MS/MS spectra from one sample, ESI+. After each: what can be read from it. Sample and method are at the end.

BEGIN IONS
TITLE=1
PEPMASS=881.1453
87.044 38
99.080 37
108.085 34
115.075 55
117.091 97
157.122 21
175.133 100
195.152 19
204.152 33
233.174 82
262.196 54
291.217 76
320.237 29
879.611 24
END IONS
By mass alone: 157.122 C9H17O2+, 117.091 C6H13O2+, 115.075 C6H11O2+, 99.080 C6H11O+, 87.044 C4H7O2+. No formula scored well. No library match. Eluted at 561 s.

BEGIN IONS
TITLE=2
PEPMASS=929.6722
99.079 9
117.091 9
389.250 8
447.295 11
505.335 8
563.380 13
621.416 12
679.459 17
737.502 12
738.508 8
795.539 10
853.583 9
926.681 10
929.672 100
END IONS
By mass alone: 117.091 C6H13O2+. No formula scored well. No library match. Eluted at 574 s.

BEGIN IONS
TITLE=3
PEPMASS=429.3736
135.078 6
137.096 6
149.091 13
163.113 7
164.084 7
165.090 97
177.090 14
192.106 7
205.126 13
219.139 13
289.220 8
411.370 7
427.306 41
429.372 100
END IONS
Composition C29H49O2+; not identified further. This scan alone may not settle the call. Confidence 0.97. Eluted at 580 s.
Peaks: 429.372 C29H49O2+ (precursor); 177.090 C11H13O2+; 165.090 C10H13O2+; 137.096 C9H13O+

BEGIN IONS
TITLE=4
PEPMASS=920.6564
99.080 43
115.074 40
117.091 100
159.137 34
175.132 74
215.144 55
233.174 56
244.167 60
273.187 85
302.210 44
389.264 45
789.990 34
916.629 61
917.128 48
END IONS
By mass alone: 159.137 C9H19O2+, 117.091 C6H13O2+, 99.080 C6H11O+. No formula scored well. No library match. Eluted at 573 s.

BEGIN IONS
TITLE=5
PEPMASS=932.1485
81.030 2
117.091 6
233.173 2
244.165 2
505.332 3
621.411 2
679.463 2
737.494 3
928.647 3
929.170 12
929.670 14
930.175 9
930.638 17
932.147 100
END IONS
By mass alone: 117.091 C6H13O2+. No formula scored well. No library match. Eluted at 570 s.

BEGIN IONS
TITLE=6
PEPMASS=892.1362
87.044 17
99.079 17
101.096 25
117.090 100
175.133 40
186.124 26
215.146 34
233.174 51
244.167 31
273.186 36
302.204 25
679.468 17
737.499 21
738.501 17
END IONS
By mass alone: 117.090 C6H13O2+, 101.096 C6H13O+, 87.044 C4H7O2+. No formula scored well. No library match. Eluted at 558 s.

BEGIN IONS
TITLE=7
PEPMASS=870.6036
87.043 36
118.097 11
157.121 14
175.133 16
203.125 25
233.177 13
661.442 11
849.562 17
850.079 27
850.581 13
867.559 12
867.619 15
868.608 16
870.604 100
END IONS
By mass alone: 118.097 C4H12N3O+, 87.043 C4H7O2+. No formula scored well. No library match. Eluted at 560 s.

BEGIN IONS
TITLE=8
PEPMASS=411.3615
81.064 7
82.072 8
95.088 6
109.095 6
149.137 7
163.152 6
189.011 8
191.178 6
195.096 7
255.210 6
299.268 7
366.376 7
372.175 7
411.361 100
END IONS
Best ion formula, uncertain: C29H47O+. This scan alone may not settle the call. Eluted at 580 s.

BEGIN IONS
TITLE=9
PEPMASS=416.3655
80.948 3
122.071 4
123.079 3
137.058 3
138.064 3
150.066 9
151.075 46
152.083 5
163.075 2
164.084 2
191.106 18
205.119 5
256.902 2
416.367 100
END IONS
By mass alone: 151.075 C9H11O2+, 122.071 C6H8N3+. No formula scored well. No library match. Eluted at 565 s.

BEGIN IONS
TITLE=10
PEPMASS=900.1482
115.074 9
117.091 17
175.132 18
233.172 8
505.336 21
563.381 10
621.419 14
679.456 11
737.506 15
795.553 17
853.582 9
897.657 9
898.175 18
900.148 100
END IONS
By mass alone: 117.091 C6H13O2+. No formula scored well. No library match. Eluted at 559 s.

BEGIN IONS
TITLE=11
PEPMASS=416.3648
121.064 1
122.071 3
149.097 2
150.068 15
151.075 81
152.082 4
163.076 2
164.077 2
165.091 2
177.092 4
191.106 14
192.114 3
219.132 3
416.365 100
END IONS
By mass alone: 151.075 C9H11O2+. Ranked ion formulas (unconfirmed): C24H51NO2P+, score 0.10. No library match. Eluted at 564 s.

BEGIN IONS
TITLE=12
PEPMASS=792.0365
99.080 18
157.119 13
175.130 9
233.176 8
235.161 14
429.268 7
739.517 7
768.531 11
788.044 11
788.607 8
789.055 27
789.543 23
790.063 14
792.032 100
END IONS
By mass alone: 99.080 C6H11O+. No formula scored well. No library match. Eluted at 567 s.

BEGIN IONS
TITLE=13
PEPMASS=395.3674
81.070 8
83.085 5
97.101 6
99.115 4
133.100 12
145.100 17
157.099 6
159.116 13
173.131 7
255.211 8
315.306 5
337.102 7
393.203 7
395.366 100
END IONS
Best ion formula, uncertain: C29H47+. Eluted at 557 s.

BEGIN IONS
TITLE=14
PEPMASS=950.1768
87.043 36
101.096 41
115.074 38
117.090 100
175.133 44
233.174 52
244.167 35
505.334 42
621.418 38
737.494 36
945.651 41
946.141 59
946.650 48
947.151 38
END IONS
By mass alone: 101.096 C6H13O+, 87.043 C4H7O2+. No formula scored well. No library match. Eluted at 585 s.

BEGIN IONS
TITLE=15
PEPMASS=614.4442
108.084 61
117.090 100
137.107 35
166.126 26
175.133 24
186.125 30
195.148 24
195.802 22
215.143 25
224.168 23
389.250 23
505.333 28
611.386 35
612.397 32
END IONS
By mass alone: 137.107 C8H13N2+, 117.090 C6H13O2+. No formula scored well. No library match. Eluted at 576 s.

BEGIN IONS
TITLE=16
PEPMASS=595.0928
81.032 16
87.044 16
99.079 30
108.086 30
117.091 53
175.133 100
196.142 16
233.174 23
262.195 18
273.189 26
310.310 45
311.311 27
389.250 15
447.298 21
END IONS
By mass alone: 117.091 C6H13O2+, 87.044 C4H7O2+. No formula scored well. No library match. Eluted at 562 s.

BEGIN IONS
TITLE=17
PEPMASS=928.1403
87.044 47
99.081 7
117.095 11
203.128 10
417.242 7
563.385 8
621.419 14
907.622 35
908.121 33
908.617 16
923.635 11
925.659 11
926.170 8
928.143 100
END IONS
By mass alone: 99.081 C6H11O+, 87.044 C4H7O2+. No formula scored well. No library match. Eluted at 581 s.

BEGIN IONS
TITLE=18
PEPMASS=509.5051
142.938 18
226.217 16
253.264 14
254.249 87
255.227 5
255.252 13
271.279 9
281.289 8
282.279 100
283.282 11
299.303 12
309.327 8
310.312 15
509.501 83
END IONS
Best ion formula, uncertain: C32H65N2O2+. This scan alone may not settle the call. Eluted at 581 s.

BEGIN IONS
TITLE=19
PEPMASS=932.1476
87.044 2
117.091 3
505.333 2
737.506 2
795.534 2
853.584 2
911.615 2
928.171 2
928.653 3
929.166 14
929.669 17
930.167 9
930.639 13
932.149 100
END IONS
By mass alone: 117.091 C6H13O2+, 87.044 C4H7O2+. No formula scored well. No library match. Eluted at 571 s.

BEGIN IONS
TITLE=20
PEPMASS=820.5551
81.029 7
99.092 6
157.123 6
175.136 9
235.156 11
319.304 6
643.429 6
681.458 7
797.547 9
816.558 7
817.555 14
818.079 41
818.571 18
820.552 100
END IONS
By mass alone: 99.092 C5H11N2+. No formula scored well. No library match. Eluted at 576 s.

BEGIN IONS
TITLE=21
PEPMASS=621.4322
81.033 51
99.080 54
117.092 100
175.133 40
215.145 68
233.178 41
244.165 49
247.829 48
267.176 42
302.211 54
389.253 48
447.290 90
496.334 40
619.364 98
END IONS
By mass alone: 99.080 C6H11O+, 81.033 C5H5O+. No formula scored well. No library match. Eluted at 575 s.

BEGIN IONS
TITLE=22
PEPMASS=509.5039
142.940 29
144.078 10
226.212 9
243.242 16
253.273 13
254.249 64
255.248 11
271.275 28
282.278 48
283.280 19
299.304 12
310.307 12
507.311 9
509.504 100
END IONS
Best ion formula, uncertain: C32H65N2O2+. Eluted at 582 s.

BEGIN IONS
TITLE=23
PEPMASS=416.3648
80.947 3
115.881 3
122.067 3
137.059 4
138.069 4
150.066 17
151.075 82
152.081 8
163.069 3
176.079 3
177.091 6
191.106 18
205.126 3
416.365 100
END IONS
By mass alone: 151.075 C9H11O2+. Ranked ion formulas (unconfirmed): C24H51NO2P+, score 0.13. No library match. Eluted at 563 s.

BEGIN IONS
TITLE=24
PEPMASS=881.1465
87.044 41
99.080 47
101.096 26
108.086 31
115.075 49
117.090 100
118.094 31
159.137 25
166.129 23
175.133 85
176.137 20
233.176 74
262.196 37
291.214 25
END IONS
By mass alone: 159.137 C9H19O2+, 115.075 C6H11O2+, 101.096 C6H13O+, 99.080 C6H11O+, 87.044 C4H7O2+. No formula scored well. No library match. Eluted at 560 s.

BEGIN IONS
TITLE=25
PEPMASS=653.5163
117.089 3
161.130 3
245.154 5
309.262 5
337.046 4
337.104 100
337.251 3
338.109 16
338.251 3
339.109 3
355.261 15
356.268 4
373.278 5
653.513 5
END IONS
Composition C42H69O5+; not identified further. This scan alone may not settle the call. Eluted at 565 s.

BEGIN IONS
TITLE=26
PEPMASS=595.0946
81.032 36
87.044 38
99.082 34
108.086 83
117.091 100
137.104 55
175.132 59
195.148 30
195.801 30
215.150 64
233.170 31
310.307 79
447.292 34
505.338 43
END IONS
By mass alone: 117.091 C6H13O2+, 87.044 C4H7O2+. No formula scored well. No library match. Eluted at 564 s.

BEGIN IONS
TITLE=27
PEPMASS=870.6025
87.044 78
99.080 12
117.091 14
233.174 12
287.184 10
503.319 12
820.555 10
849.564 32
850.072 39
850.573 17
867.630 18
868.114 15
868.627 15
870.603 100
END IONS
By mass alone: 117.091 C6H13O2+, 99.080 C6H11O+, 87.044 C4H7O2+. No formula scored well. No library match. Eluted at 561 s.

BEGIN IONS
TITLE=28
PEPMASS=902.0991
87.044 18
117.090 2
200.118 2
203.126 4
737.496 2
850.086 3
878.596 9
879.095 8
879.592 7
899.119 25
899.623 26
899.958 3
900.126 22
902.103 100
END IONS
By mass alone: 87.044 C4H7O2+. No formula scored well. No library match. Eluted at 571 s.

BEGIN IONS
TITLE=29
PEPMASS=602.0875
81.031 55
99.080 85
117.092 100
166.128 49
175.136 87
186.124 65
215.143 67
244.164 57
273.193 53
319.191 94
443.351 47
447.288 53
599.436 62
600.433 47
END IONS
By mass alone: 99.080 C6H11O+. No formula scored well. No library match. Eluted at 560 s.

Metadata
Species: Homo sapiens
MS platform: maXis
Study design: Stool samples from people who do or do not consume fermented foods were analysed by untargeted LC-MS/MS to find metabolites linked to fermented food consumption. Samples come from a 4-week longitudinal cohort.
Run details: material: feces
Project: Danone fermentation study
